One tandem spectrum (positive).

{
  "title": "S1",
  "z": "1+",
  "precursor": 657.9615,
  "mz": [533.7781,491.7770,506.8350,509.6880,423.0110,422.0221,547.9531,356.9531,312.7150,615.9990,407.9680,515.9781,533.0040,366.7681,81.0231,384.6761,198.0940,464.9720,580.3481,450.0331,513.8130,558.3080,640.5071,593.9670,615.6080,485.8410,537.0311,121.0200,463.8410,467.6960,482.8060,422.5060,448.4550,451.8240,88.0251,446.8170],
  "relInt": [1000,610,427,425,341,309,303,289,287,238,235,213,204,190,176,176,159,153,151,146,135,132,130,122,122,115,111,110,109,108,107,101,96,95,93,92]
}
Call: Reads as inorganic or metal-containing ion. RT = 3167 s

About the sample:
Organism: Homo sapiens
MS platform: Orbitrap Eclipse
Preparation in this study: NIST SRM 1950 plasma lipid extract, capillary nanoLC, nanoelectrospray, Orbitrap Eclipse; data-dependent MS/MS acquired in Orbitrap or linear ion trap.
Method: MS/MS in quadrupole linear ion trap
Material: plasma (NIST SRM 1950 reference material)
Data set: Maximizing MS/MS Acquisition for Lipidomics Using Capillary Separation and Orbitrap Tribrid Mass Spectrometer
